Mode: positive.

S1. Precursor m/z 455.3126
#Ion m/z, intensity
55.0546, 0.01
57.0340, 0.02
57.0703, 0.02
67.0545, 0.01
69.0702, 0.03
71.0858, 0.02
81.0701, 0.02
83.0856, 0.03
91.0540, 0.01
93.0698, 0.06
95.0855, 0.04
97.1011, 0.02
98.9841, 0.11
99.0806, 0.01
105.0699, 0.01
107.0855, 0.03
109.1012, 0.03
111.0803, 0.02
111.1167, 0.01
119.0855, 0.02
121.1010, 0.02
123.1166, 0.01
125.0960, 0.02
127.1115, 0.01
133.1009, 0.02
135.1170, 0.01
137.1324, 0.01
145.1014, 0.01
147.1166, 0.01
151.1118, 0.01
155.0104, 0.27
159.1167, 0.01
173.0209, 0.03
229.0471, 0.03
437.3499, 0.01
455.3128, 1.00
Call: Ion formula probably C29H43O4+. A better scan would help confirm this. RT = 260 s

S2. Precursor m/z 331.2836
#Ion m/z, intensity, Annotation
55.0547, 0.07, C4H7+
57.0703, 0.08, C4H9+
67.0545, 0.08, C5H7+
69.0701, 0.21, C5H9+
71.0858, 0.05, C5H11+
81.0700, 0.19, C6H9+
83.0856, 0.21, C6H11+
93.0698, 0.09, C7H9+
95.0854, 0.21, C7H11+
97.0648, 0.04, 
97.1011, 0.22, C7H13+
105.0334, 0.08, 
105.0699, 0.05, C8H9+
107.0854, 0.07, C8H11+
109.1011, 0.15, C8H13+
111.0804, 0.05, C7H11O+
111.1167, 0.09, C8H15+
119.0854, 0.06, C9H11+
121.1010, 0.11, C9H13+
123.1168, 0.08, C9H15+
125.0960, 0.04, C8H13O+
133.1011, 0.10, C10H13+
135.1167, 0.10, C10H15+
137.0960, 0.04, C9H13O+
139.1117, 0.04, C9H15O+
147.1167, 0.08, C11H15+
149.0597, 1.00, 
149.1325, 0.09, C11H17+
151.1116, 0.04, C10H15O+
161.1324, 0.08, C12H17+
163.1480, 0.08, C12H19+
167.1430, 0.04, C11H19O+
175.1481, 0.07, C13H19+
189.1638, 0.05, 
245.2260, 0.24, C18H29+
263.2364, 0.24, C18H31O+
Call: Ion C19H39O4+, likely [M+H]+ of C19H38O4; structure open. Likely class: Fatty Acyls. Estimated probability 0.99. RT = 260 s.
Ranked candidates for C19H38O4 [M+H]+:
methyl 9,18-dihydroxyoctadecanoate, COC(=O)CCCCCCCC(O)CCCCCCCCCO 0.14
methyl 10,18-dihydroxyoctadecanoate, COC(=O)CCCCCCCCC(O)CCCCCCCCO 0.13
methyl 9,10-dihydroxyoctadecanoate, CCCCCCCCC(O)C(O)CCCCCCCC(=O)OC 0.04
other 0.69

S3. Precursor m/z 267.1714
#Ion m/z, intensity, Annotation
57.0703, 0.10, C4H9+
67.0545, 0.11, C5H7+
69.0701, 0.13, C5H9+
71.0495, 0.08, C4H7O+
71.0858, 0.19, C5H11+
73.0286, 0.97, 
81.0700, 0.21, C6H9+
83.0856, 0.14, C6H11+
85.0645, 0.08, C5H9O+
89.0596, 0.94, 
93.0699, 0.16, C7H9+
95.0491, 0.09, C6H7O+
95.0854, 0.22, C7H11+
97.1011, 0.09, C7H13+
98.9841, 1.00, H4O4P+
99.0441, 0.13, 
99.0804, 0.14, C6H11O+
105.0696, 0.09, C8H9+
107.0853, 0.12, C8H11+
109.1010, 0.15, C8H13+
111.0802, 0.08, C7H11O+
119.0854, 0.10, C9H11+
121.1011, 0.13, C9H13+
123.0804, 0.11, C8H11O+
133.0859, 0.49, 
133.1008, 0.14, C10H13+
147.1170, 0.10, C11H15+
151.1117, 0.20, C10H15O+
153.1270, 0.10, C10H17O+
167.1069, 0.08, 
195.1223, 0.08, 
206.1621, 0.08, 
209.1172, 0.18, 
239.1488, 0.11, 
249.1479, 0.17, 
249.1840, 0.20, 
Call: [M+H]+ of C12H27O4P; best candidate, uncertain: Tributyl phosphate, CCCCOP(=O)(OCCCC)OCCCC. Likely class: Organic phosphoric acids and derivatives. A better scan would help confirm this. Estimated probability 0.67. RT = 261 s.
Ranked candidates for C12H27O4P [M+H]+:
Tributyl phosphate, CCCCOP(=O)(OCCCC)OCCCC 0.67
Triisobutyl phosphate, CC(C)COP(=O)(OCC(C)C)OCC(C)C 0.05
other 0.28

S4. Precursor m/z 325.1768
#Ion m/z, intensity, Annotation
55.0547, 0.03, 
57.0703, 0.08, C4H9+
67.0545, 0.05, C5H7+
69.0701, 0.05, C5H9+
71.0858, 0.07, C5H11+
79.0543, 0.04, 
81.0700, 0.12, C6H9+
83.0856, 0.05, C6H11+
87.0442, 0.03, 
93.0699, 0.06, C7H9+
95.0855, 0.11, C7H11+
97.0647, 0.03, 
97.1011, 0.03, 
98.9841, 0.18, H4O4P+
99.0804, 0.05, C6H11O+
107.0855, 0.07, C8H11+
109.1011, 0.08, C8H13+
111.0805, 0.04, 
119.0855, 0.04, C9H11+
121.1011, 0.05, C9H13+
123.0804, 0.04, C8H11O+
123.1168, 0.03, 
125.0958, 0.04, 
131.0854, 0.03, 
133.1010, 0.05, C10H13+
135.1165, 0.05, C10H15+
137.0959, 0.04, 
138.9790, 0.36, C2H4O5P+
151.1115, 0.03, 
156.9897, 1.00, C2H6O6P+
213.0521, 0.41, C6H14O6P+
269.1138, 0.05, C10H22O6P+
275.1999, 0.06, 
293.2104, 0.07, 
307.2262, 0.03, 
Call: Ion C14H30O6P+, likely [M+H]+ of C14H29O6P; structure open. Estimated probability 0.85. RT = 262 s

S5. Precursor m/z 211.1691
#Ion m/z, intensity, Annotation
55.0547, 0.07, C4H7+
57.0703, 0.23, C4H9+
67.0546, 0.12, C5H7+
69.0702, 0.08, C5H9+
71.0494, 0.06, C4H7O+
71.0858, 0.09, C5H11+
81.0700, 0.17, C6H9+
83.0857, 0.08, C6H11+
85.0648, 0.23, C5H9O+
87.0441, 0.17, C4H7O2+
89.0597, 0.07, 
91.0542, 0.04, C7H7+
93.0699, 0.08, C7H9+
95.0493, 0.06, C6H7O+
95.0855, 0.29, C7H11+
99.0440, 0.17, C5H7O2+
99.0804, 0.07, C6H11O+
105.0335, 0.62, 
105.0697, 0.06, C8H9+
107.0852, 0.09, C8H11+
109.0648, 0.05, C7H9O+
109.1013, 0.16, C8H13+
119.0855, 0.09, 
123.1165, 0.05, C9H15+
133.1011, 0.16, C10H13+
135.1168, 0.07, C10H15+
141.0910, 0.97, C8H13O2+
149.0598, 1.00, 
150.0642, 0.05, 
151.1119, 0.06, C10H15O+
153.0909, 0.09, C9H13O2+
168.0770, 0.07, 
175.0962, 0.07, 
175.1479, 0.05, C13H19+
193.1220, 0.10, 
211.1693, 0.46, C13H23O2+ precursor
Call: Ion C13H23O2+, likely [M+H]+ of C13H22O2; structure open. Estimated probability 0.96. RT = 263 s

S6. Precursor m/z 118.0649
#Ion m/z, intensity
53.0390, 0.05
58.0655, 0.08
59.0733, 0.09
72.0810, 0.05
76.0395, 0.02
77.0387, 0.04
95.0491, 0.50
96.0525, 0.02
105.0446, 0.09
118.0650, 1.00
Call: Ion formula probably C8H8N+. RT = 264 s

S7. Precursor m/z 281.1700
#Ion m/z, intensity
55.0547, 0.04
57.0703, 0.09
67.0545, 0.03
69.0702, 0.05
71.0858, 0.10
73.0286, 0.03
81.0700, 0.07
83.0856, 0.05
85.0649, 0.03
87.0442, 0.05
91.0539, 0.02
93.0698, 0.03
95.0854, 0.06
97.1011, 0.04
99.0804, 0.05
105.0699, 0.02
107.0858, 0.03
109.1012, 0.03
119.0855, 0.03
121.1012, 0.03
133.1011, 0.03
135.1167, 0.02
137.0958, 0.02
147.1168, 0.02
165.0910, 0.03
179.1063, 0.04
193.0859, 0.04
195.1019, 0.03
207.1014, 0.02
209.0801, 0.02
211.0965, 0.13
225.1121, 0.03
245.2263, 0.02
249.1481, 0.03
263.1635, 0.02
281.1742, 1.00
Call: Small ions: 147.1168 C11H15+, 135.1167 C10H15+, 133.1011 C10H13+, 121.1012 C9H13+, 119.0855 C9H11+, 109.1012 C8H13+, 107.0858 C8H11+, 105.0699 C8H9+, 99.0804 C6H11O+, 97.1011 C7H13+, 95.0854 C7H11+, 93.0698 C7H9+, 87.0442 C4H7O2+, 85.0649 C5H9O+, 83.0856 C6H11+, 81.0700 C6H9+, 73.0286 C3H5O2+, 71.0858 C5H11+, 69.0702 C5H9+, 67.0545 C5H7+, 57.0703 C4H9+, 55.0547 C4H7+. Tentative formulas, best first: C11H25N2O6+, score 0.21. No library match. RT = 265 s

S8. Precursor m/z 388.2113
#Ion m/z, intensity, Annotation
55.0549, 0.05, C4H7+
57.0705, 0.07, C4H9+
62.0604, 0.11, C2H8NO+
67.0547, 0.09, C5H7+
69.0701, 0.07, C5H9+
71.0860, 0.06, C5H11+
81.0701, 0.16, C6H9+
83.0858, 0.07, C6H11+
89.0597, 1.00, 
93.0701, 0.07, C7H9+
95.0855, 0.16, C7H11+
97.1013, 0.08, C7H13+
99.0806, 0.06, C6H11O+
101.0710, 0.08, 
105.0337, 0.08, C7H5O+
105.0700, 0.05, C8H9+
107.0854, 0.12, C8H11+
109.1011, 0.12, C8H13+
111.0808, 0.05, C7H11O+
119.0863, 0.09, C9H11+
121.1013, 0.13, C9H13+
123.0807, 0.06, C8H11O+
123.1170, 0.06, C9H15+
125.0960, 0.09, C8H13O+
126.0219, 0.11, 
133.0859, 0.62, 
135.1165, 0.12, C10H15+
145.1017, 0.05, C11H13+
147.1165, 0.08, C11H15+
149.1328, 0.06, C11H17+
161.1326, 0.05, C12H17+
163.0753, 0.29, C10H11O2+
169.1231, 0.06, C10H17O2+
177.1125, 0.17, 
369.3136, 0.11, 
371.2259, 0.20, 
Call: Ion formula probably C22H30NO5+. A better scan would help confirm this. Estimated probability 0.74. RT = 265 s

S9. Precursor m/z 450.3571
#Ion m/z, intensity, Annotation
69.0700, 0.04, 
81.0699, 0.07, C6H9+
93.0698, 0.05, C7H9+
95.0854, 0.09, C7H11+
97.1012, 0.07, C7H13+
105.0698, 0.05, C8H9+
107.0854, 0.07, C8H11+
109.1012, 0.08, C8H13+
119.0853, 0.06, C9H11+
121.1011, 0.06, C9H13+
123.1168, 0.04, 
125.0964, 0.04, 
131.0851, 0.04, C10H11+
133.1011, 0.06, C10H13+
135.1166, 0.04, 
145.1012, 0.07, C11H13+
147.1166, 0.06, C11H15+
149.0594, 0.04, 
159.1168, 0.06, C12H15+
161.1324, 0.06, C12H17+
163.0752, 0.05, C10H11O2+
164.0787, 0.04, 
173.1318, 0.04, 
187.1483, 0.04, C14H19+
199.1480, 0.08, C15H19+
201.1633, 0.04, 
213.1635, 0.09, C16H21+
215.1792, 0.07, C16H23+
227.1794, 0.09, C17H23+
241.1950, 0.08, C18H25+
255.2098, 0.06, 
303.2308, 0.05, C20H31O2+
397.3100, 1.00, C27H41O2+
398.3139, 0.13, 
415.3204, 0.87, C27H43O3+
416.3240, 0.10, 
Call: Ion C27H48NO4+, likely [M+NH4]+ of C27H44O4; structure open. Likely class: Steroids and steroid derivatives. Estimated probability 0.89. RT = 267 s.
Ranked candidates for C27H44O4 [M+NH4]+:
3beta,7alpha-Dihydroxy-5-cholestenoate, CC(CCCC(C)C1CCC2C3C(O)C=C4CC(O)CCC4(C)C3CCC12C)C(=O)O 0.17
CC(CCCC(C)C1CCC2C3=CCC4CC(O)CCC4(C)C3CC(O)C21C)C(=O)O (in silico) 0.03
other 0.80

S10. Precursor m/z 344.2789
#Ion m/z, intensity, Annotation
81.0699, 0.03, 
89.0597, 0.03, 
105.0334, 0.98, C7H5O+
106.0367, 0.29, 
163.0753, 1.00, C10H11O2+
164.0786, 0.49, 
277.2156, 0.03, 
Call: Ion C19H38NO4+, likely [M+NH4]+ of C19H34O4; structure open. A better scan would help confirm this. Estimated probability 0.77. RT = 269 s

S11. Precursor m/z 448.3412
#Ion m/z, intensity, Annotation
95.0854, 0.04, 
97.1011, 0.06, C7H13+
107.0854, 0.03, 
109.1011, 0.07, C8H13+
145.1010, 0.04, 
149.0597, 0.06, C9H9O2+
157.1011, 0.04, 
159.1167, 0.04, C12H15+
161.1325, 0.03, 
163.0753, 0.05, C10H11O2+
197.1322, 0.03, 
213.1635, 0.05, C16H21+
229.1585, 0.05, C16H21O+
231.1741, 0.04, C16H23O+
253.1947, 0.06, 
269.1894, 0.07, 
297.2209, 0.03, 
343.2632, 0.03, 
377.2837, 0.07, C27H37O+
395.2943, 0.46, C27H39O2+
396.2977, 0.06, 
413.3048, 1.00, C27H41O3+
414.3080, 0.13, 
431.3152, 0.03, 
Call: [M+NH4]+ of C27H42O4; a weak lead is CC(CCCC(C)C1CCC2C3C(O)CC4=CC(=O)CCC4(C)C3CCC12C)C(=O)O or something close to it. Likely class: Steroids and steroid derivatives. Estimated probability 0.57. RT = 270 s.
Ranked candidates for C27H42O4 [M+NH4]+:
CC(CCCC(C)C1CCC2C3C(O)CC4=CC(=O)CCC4(C)C3CCC12C)C(=O)O 0.27
other 0.73

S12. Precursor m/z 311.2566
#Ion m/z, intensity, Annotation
55.0547, 0.14, C4H7+
57.0703, 0.40, C4H9+
67.0545, 0.53, C5H7+
69.0701, 0.29, C5H9+
71.0494, 0.15, C4H7O+
71.0857, 0.23, C5H11+
73.0286, 0.31, C3H5O2+
79.0544, 0.17, C6H7+
81.0700, 0.79, C6H9+
83.0856, 0.28, C6H11+
85.0648, 0.17, C5H9O+
89.0597, 0.40, 
93.0698, 0.35, C7H9+
95.0855, 0.79, C7H11+
97.1012, 0.24, C7H13+
99.0804, 0.17, C6H11O+
107.0855, 0.30, C8H11+
109.1011, 0.59, C8H13+
119.0854, 0.17, C9H11+
121.1011, 0.38, C9H13+
123.1167, 0.25, C9H15+
125.0960, 0.17, C8H13O+
127.1117, 0.23, C8H15O+
133.0859, 0.18, 
133.1010, 0.15, C10H13+
135.1168, 0.36, C10H15+
137.1324, 0.13, C10H17+
139.1115, 0.12, C9H15O+
147.1167, 0.19, C11H15+
149.1326, 0.17, C11H17+
153.1272, 0.11, C10H17O+
161.1325, 0.14, C12H17+
243.2101, 0.15, C18H27+
261.2209, 0.37, C18H29O+
278.2194, 0.16, 
279.2311, 1.00, C18H31O2+
Call: Likely the lipid FA 18:2;O methyl ester (C19H34O3, [M+H]+). Estimated probability 0.75. RT = 272 s

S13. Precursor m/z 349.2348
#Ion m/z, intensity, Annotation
71.0856, 0.01, C5H11+
81.0699, 0.01, C6H9+
93.0698, 0.01, C7H9+
95.0854, 0.01, C7H11+
107.0852, 0.01, C8H11+
109.1013, 0.01, C8H13+
119.0852, 0.01, C9H11+
121.1009, 0.01, C9H13+
209.1153, 0.01, C10H18NaO3+
308.2570, 0.02, 
349.2347, 1.00, C19H34NaO4+ precursor
Call: Ion formula probably C19H34NaO4+. A better scan would help confirm this. Estimated probability 0.73. RT = 273 s

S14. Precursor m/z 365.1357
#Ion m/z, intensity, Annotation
55.0546, 0.01, C4H7+
57.0703, 0.02, C4H9+
67.0545, 0.01, C5H7+
69.0701, 0.01, C5H9+
71.0858, 0.02, C5H11+
81.0700, 0.03, C6H9+
83.0856, 0.01, C6H11+
85.0646, 0.01, C5H9O+
93.0696, 0.01, C7H9+
95.0856, 0.02, C7H11+
97.1011, 0.01, C7H13+
99.0803, 0.01, C6H11O+
105.0698, 0.01, C8H9+
107.0852, 0.02, C8H11+
109.0649, 0.01, C7H9O+
109.1011, 0.02, C8H13+
119.0853, 0.01, C9H11+
121.1007, 0.02, C9H13+
123.0803, 0.01, C8H11O+
123.1165, 0.01, C9H15+
126.0219, 0.04, 
133.1011, 0.01, C10H13+
135.0799, 0.01, C9H11O+
135.1163, 0.01, C10H15+
147.1167, 0.01, C11H15+
149.0602, 0.01, C9H9O2+
159.1169, 0.01, C12H15+
161.1330, 0.01, C12H17+
241.2152, 0.01, 
243.0991, 0.04, C13H16NaO3+
333.2037, 0.02, 
365.1361, 1.00, C20H22NaO5+ precursor
Call: Ion formula probably C20H22NaO5+. Estimated probability 0.82. RT = 276 s

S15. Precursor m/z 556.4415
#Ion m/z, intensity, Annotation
57.0704, 0.45, C4H9+
59.0496, 0.05, C3H7O+
69.0702, 0.07, C5H9+
71.0858, 0.37, C5H11+
73.0651, 0.06, C4H9O+
81.0700, 0.03, 
83.0857, 0.04, C6H11+
85.1013, 0.29, C6H13+
87.0441, 0.07, C4H7O2+
89.0597, 1.00, C4H9O2+
93.0699, 0.08, C7H9+
95.0857, 0.03, 
97.1012, 0.07, C7H13+
99.1169, 0.06, C7H15+
109.1012, 0.03, 
111.0803, 0.04, 
111.1170, 0.06, C8H15+
113.1324, 0.03, 
117.0910, 0.06, C6H13O2+
124.0392, 0.04, 
133.0860, 0.62, C6H13O3+
177.1123, 0.21, C8H17O4+
221.1380, 0.03, 
371.2280, 0.07, C16H35O9+
447.3474, 0.05, 
539.4139, 0.05, C28H59O9+
Call: [M+NH4]+ of C28H58O9; probably Octaethylene glycol monododecyl ether, CCCCCCCCCCCCOCCOCCOCCOCCOCCOCCOCCOCCO or a near isomer. Estimated probability 0.73. RT = 278 s.
Ranked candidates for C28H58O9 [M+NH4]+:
Octaethylene glycol monododecyl ether, CCCCCCCCCCCCOCCOCCOCCOCCOCCOCCOCCOCCO 0.73
other 0.27

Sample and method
Source given for the study: environmental samples
Mass spectrometer: Q Exactive
Preparation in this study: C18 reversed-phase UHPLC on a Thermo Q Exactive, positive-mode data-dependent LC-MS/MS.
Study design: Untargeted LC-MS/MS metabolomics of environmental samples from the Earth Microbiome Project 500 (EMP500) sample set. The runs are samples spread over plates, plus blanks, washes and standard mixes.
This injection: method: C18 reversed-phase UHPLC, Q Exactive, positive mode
Study: EMP 500 Metabolomics
Repository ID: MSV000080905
